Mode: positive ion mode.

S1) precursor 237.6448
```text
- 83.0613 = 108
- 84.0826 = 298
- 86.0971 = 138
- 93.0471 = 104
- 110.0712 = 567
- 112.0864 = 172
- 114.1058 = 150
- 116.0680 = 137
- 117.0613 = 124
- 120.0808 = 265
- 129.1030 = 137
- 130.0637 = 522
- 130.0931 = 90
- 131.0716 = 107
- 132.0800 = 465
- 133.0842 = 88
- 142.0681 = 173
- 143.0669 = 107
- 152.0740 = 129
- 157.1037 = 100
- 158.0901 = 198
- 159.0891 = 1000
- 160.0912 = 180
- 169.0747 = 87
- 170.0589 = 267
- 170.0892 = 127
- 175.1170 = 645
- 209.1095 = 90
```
Formula: undetermined. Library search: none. tR 235 s.

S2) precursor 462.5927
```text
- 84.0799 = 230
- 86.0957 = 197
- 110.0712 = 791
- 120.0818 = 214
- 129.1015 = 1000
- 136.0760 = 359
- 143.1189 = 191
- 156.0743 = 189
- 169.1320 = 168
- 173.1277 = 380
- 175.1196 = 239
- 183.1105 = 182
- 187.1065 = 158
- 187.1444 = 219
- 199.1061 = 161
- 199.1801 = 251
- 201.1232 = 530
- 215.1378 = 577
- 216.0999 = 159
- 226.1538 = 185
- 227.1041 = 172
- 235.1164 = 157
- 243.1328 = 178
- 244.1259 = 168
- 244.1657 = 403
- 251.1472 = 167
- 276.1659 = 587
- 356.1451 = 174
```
Small ions: 136.0760 C8H10NO+, 86.0957 C5H12N+, 84.0799 C5H10N+. Formula: undetermined. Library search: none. tR 235 s.

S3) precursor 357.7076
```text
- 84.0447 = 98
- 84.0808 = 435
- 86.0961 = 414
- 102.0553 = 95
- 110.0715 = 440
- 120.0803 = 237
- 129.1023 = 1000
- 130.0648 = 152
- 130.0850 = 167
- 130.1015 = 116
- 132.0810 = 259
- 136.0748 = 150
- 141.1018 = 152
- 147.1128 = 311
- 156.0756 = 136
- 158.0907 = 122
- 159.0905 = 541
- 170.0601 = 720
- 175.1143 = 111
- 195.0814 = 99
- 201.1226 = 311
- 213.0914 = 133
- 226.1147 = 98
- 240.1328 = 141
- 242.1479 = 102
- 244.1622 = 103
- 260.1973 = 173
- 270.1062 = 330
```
Small ions: 132.0810 C9H10N+, 130.0648 C9H8N+, 120.0803 C8H10N+, 102.0553 C4H8NO2+, 86.0961 C5H12N+, 84.0808 C5H10N+, 84.0447 C4H6NO+. Formula: undetermined. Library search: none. tR 239 s.

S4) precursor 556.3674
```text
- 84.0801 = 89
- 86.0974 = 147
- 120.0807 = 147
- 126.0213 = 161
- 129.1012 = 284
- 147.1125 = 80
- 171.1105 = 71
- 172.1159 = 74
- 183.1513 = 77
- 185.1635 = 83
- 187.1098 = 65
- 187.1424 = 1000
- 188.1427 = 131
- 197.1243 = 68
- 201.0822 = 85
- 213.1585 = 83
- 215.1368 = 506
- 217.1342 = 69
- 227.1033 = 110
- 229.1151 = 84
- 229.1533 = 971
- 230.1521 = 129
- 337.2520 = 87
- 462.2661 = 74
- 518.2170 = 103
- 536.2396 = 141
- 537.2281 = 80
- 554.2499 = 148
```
Ion C27H50N5O7+, likely [M+H]+ of C27H49N5O7; structure open. Class: Polypeptides. This scan alone may not settle the call. Estimated probability 0.87. tR 251 s.
Peak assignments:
84.0801 C5H10N+
86.0974 C5H12N+
120.0807 C8H10N+
129.1012 C6H13N2O+
147.1125 C6H15N2O2+
185.1635 C10H21N2O+
188.1427 C13H18N+
197.1243 C5H17N4O4+
213.1585 C11H21N2O2+
217.1342 C13H17N2O+
227.1033 C10H15N2O4+
229.1151 C5H17N4O6+
229.1533 C11H21N2O3+
337.2520 C24H33O+

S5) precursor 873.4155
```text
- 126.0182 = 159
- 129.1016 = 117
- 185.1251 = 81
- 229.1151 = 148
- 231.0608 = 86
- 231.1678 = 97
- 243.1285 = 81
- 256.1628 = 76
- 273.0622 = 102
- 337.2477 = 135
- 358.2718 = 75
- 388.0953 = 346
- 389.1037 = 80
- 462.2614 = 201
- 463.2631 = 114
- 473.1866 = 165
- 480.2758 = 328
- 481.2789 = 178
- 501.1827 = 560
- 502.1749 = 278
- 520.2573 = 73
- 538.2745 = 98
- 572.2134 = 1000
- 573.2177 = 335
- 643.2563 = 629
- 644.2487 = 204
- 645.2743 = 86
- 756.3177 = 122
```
Small ions: 126.0182 C5H4NO3+. Formula: undetermined. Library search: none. tR 255 s.

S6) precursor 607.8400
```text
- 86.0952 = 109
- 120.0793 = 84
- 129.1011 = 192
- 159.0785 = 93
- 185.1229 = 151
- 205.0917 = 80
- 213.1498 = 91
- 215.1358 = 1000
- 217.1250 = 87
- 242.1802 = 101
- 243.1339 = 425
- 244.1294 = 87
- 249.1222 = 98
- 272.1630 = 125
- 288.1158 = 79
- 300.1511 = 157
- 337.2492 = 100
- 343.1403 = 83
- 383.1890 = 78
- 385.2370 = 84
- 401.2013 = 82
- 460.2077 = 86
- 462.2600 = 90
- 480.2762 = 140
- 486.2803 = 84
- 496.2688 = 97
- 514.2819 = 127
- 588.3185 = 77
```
Small ions: 86.0952 C5H12N+. Formula: undetermined. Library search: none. tR 255 s.

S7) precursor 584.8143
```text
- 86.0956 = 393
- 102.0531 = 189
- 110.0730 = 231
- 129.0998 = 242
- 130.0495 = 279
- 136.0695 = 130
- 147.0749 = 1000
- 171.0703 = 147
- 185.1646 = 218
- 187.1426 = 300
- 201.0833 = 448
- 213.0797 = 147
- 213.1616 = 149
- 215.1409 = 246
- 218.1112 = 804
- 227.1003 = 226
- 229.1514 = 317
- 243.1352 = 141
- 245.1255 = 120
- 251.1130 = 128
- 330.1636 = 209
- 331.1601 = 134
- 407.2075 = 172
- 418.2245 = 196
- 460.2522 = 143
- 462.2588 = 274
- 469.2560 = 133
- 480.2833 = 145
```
Small ions: 147.0749 C5H11N2O3+, 130.0495 C5H8NO3+, 86.0956 C5H12N+. Formula: undetermined. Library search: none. tR 256 s.

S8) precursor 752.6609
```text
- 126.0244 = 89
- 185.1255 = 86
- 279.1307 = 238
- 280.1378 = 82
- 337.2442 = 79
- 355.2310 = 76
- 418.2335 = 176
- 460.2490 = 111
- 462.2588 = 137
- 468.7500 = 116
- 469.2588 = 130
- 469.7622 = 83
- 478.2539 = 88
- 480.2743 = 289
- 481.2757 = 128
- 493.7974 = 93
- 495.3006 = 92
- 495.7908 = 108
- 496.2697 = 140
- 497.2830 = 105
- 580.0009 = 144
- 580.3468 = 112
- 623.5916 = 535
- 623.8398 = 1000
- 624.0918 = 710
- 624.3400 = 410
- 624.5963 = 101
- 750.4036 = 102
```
Formula: undetermined. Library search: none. tR 257 s.

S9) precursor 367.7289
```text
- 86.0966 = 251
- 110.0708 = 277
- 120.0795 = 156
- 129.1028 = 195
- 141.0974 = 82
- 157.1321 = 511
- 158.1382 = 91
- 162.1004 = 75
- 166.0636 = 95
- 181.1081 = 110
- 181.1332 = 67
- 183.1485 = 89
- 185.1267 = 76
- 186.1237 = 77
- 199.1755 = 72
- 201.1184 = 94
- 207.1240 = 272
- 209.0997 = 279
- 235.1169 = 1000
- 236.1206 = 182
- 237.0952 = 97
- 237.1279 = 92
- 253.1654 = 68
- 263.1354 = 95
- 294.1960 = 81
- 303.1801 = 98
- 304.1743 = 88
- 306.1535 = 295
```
Small ions: 129.1028 C6H13N2O+, 86.0966 C5H12N+. Formula: undetermined. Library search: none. tR 258 s.

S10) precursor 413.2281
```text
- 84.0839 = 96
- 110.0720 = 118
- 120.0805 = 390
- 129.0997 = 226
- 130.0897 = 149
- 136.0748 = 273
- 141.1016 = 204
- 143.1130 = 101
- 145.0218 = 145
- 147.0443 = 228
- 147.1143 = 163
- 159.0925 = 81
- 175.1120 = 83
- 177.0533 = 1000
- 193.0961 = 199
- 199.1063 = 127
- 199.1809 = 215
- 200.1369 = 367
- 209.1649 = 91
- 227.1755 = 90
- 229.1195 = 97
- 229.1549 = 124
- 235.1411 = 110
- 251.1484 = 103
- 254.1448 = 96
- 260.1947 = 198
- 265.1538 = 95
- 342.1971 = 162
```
Small ions: 120.0805 C8H10N+. Formula: undetermined. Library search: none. tR 259 s.

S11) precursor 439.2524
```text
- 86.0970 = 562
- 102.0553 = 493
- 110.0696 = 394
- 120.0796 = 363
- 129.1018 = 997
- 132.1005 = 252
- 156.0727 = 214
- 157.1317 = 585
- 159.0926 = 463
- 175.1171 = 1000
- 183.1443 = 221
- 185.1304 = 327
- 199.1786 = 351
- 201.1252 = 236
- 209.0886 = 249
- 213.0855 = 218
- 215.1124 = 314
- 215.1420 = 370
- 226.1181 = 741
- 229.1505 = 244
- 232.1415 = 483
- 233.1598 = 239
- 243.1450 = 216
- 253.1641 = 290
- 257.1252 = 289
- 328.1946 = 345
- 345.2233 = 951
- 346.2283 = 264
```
Small ions: 102.0553 C4H8NO2+, 86.0970 C5H12N+. Formula: undetermined. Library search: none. tR 260 s.

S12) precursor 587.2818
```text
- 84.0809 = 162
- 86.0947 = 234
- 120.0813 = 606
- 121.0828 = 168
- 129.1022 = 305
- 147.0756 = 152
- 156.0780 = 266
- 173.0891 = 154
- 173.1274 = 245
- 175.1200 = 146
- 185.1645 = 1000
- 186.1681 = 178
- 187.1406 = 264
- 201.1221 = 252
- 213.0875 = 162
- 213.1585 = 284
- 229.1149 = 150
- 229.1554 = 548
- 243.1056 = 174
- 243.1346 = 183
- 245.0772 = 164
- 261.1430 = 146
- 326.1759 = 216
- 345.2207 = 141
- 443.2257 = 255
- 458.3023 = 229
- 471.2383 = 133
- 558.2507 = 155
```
Small ions: 147.0756 C5H11N2O3+, 120.0813 C8H10N+, 84.0809 C5H10N+. Formula: undetermined. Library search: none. tR 260 s.

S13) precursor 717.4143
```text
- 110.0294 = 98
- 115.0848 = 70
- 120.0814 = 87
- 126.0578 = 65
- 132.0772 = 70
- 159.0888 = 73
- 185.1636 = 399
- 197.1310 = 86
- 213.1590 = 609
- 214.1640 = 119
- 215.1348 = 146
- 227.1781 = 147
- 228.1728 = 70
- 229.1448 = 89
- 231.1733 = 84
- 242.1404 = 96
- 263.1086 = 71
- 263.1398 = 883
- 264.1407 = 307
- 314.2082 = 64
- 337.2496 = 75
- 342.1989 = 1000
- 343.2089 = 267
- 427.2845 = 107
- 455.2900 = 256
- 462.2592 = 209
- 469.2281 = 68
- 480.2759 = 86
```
Ion C36H57N6O9+, likely [M+H]+ of C36H56N6O9; structure open. Estimated probability 0.84. tR 269 s.
Peak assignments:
120.0814 C8H10N+
132.0772 C4H10N3O2+
185.1636 C10H21N2O+
197.1310 C15H17+
213.1590 C11H21N2O2+
227.1781 C17H23+
228.1728 C16H22N+
229.1448 C13H17N4+
231.1733 C16H23O+
242.1404 C13H16N5+
263.1086 C7H15N6O5+
263.1398 C14H19N2O3+
455.2900 C27H39N2O4+
462.2592 C24H36N3O6+
469.2281 C21H33N4O8+
480.2759 C29H38NO5+

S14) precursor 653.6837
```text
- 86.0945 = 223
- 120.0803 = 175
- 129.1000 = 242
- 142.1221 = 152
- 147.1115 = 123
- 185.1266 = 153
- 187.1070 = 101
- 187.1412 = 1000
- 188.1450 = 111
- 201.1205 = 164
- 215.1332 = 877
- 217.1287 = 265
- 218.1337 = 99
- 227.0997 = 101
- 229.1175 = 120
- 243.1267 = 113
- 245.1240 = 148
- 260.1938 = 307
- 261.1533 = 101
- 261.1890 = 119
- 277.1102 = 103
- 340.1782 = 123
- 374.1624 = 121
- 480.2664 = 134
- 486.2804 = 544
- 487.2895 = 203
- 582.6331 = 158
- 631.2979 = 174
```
Small ions: 147.1115 C6H15N2O2+, 120.0803 C8H10N+. Formula: undetermined. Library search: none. tR 283 s.

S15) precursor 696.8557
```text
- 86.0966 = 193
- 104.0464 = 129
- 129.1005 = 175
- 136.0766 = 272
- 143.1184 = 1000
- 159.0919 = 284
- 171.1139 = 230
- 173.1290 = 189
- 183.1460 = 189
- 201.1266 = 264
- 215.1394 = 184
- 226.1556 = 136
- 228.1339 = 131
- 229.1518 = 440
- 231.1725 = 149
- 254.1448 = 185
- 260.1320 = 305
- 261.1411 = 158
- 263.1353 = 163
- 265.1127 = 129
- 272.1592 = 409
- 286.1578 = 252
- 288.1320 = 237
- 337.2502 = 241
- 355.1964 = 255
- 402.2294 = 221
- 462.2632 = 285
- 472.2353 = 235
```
Small ions: 143.1184 C7H15N2O+, 136.0766 C8H10NO+, 86.0966 C5H12N+. Formula: undetermined. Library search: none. tR 285 s.

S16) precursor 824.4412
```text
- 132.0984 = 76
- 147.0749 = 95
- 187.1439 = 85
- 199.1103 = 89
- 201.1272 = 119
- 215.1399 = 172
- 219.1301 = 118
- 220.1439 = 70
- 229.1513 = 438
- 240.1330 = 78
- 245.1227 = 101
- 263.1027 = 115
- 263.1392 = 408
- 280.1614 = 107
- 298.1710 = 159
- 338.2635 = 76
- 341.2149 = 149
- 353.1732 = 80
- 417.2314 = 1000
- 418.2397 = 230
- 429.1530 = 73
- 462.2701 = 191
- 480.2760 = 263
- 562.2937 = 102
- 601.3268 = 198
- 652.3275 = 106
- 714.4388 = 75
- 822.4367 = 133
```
Small ions: 147.0749 C5H11N2O3+. Formula: undetermined. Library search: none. tR 287 s.

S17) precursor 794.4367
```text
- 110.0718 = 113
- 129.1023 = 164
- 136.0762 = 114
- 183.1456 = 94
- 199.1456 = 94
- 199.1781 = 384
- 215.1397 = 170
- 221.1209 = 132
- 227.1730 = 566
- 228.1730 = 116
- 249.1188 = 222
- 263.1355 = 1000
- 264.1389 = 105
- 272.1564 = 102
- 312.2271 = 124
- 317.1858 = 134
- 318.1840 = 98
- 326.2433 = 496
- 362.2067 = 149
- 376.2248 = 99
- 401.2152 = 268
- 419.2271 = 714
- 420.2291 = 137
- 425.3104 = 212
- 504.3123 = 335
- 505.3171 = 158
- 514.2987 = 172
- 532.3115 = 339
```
Small ions: 136.0762 C8H10NO+. Formula: undetermined. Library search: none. tR 288 s.

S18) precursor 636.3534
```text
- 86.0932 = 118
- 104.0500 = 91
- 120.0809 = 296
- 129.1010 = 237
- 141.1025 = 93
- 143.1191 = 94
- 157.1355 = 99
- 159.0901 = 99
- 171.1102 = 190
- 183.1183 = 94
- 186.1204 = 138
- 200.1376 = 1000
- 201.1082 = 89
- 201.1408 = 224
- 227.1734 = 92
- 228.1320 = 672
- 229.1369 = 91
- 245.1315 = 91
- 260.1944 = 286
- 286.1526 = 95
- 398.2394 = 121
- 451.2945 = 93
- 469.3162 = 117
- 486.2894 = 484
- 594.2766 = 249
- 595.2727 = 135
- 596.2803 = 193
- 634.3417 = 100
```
Small ions: 141.1025 C7H13N2O+, 120.0809 C8H10N+, 104.0500 C7H6N+. Formula: undetermined. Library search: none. tR 290 s.

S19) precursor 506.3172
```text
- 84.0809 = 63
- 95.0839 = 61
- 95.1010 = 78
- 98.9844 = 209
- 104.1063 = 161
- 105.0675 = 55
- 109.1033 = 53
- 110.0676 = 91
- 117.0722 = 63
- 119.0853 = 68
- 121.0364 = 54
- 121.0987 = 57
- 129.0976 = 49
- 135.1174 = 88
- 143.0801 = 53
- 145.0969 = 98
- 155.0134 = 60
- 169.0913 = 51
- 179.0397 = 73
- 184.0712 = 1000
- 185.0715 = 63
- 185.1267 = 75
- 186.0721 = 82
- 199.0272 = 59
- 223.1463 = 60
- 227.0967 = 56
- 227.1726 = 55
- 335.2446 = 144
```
Small ions: 135.1174 C10H15+, 119.0853 C9H11+, 104.1063 C5H14NO+, 84.0809 C5H10N+. Formula: undetermined. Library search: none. tR 372 s.

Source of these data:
Sample origin: Mus musculus
MS platform: maXis
Health: healthy
Treatment: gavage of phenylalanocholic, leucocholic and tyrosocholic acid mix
Extract: methanol-water (7:3)
Background: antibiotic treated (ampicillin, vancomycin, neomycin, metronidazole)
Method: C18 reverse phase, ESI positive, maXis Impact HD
Material: duodenum
Data set: Antibiotic Mice All Tissue
Repository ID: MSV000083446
